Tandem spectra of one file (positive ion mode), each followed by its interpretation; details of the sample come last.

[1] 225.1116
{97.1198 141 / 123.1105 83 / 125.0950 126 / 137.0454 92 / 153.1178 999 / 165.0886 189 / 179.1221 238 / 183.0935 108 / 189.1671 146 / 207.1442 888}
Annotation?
Ion formula C12H17O4+; adduct and structure open. A better scan would help confirm this. Much of the strong signal is not assigned to this ion. Eluted at 3.5 min.

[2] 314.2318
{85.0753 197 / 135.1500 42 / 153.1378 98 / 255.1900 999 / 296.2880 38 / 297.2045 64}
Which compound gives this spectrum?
Ion formula probably C17H32NO4+. A better scan would help confirm this. Eluted at 3.1 min.

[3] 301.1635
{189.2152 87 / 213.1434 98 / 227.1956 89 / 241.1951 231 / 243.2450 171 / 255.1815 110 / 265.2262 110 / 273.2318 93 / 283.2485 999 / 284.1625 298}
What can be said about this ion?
Ion formula probably C15H25O6+. This ion alone may not settle the call. Eluted at 3.7 min.

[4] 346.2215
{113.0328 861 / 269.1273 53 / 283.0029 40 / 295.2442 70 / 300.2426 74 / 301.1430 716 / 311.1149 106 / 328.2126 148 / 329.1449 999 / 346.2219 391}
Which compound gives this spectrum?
Ion formula C17H32NO6+; adduct and structure open. A better scan would help confirm this. Much of the strong signal is not assigned to this ion. Eluted at 3.8 min.

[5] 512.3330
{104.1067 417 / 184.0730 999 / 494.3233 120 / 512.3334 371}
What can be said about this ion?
A weak lead: LPC 16:0;O, C24H50NO8P, [M+H]+. Eluted at 3.7 min.
Fragment ions: 512.3334: precursor; 494.3233: C24H49NO7P+ (H2O lost); 184.0730: C5H15NO4P+; 104.1067: C5H14NO+

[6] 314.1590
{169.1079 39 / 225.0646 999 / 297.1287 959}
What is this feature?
Ion formula probably C15H24NO6+. A better scan would help confirm this. Eluted at 3.6 min.

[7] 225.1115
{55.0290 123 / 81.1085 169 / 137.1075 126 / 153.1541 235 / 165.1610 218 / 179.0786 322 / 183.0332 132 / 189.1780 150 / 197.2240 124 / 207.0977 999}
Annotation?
Ion formula C12H17O4+; adduct and structure open. A better scan would help confirm this. Much of the strong signal is not assigned to this ion. Eluted at 3.8 min.

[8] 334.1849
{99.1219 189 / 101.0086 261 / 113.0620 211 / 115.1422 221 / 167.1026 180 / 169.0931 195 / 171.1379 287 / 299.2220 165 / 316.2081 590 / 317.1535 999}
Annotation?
Ion formula C15H28NO7+; adduct and structure open. A better scan would help confirm this. Eluted at 3.3 min.

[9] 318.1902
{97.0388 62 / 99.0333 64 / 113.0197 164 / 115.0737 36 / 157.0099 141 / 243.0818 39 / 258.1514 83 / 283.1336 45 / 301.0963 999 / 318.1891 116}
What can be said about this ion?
Ion formula C15H28NO6+; adduct and structure open. A better scan would help confirm this. Much of the strong signal is not assigned to this ion. Eluted at 3.5 min.

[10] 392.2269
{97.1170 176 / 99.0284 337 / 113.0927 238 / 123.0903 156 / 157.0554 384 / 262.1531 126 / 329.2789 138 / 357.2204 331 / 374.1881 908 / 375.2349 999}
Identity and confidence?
No confident match or formula. Eluted at 3.6 min.

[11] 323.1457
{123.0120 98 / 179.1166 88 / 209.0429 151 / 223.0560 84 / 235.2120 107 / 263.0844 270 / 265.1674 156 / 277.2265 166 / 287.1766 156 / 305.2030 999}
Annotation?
Ion formula C15H24NaO6+; adduct and structure open. This ion alone may not settle the call. Eluted at 3.5 min.

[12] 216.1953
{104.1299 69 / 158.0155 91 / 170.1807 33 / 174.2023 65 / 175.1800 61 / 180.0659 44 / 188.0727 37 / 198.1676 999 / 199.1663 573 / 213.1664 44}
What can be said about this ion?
Ion formula probably C12H26NO2+. Eluted at 3.3 min.

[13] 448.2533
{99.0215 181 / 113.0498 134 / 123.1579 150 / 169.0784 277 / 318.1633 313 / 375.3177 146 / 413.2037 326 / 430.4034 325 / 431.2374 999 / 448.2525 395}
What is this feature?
No annotation. Eluted at 3.1 min.

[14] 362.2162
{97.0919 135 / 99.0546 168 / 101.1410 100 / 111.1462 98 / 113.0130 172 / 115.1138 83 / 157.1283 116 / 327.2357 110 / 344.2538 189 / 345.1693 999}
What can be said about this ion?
Ion formula C17H32NO7+; adduct and structure open. A better scan would help confirm this. Eluted at 3.7 min.

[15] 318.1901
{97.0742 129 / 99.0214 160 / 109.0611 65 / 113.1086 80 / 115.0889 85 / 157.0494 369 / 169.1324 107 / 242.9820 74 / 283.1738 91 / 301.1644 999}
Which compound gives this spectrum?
Ion formula probably C15H28NO6+. Eluted at 3.2 min.
Fragment ions: 301.1644: C15H25O6+ (NH3 lost); 157.0494: C7H9O4+

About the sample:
Source: Homo sapiens
Acquired on: LTQ Velos ETD
Study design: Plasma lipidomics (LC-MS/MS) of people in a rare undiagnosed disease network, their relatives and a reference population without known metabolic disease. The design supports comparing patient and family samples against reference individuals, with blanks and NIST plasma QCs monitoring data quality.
Method: LC-MS/MS lipidomics positive mode
Material: blood plasma
Clinical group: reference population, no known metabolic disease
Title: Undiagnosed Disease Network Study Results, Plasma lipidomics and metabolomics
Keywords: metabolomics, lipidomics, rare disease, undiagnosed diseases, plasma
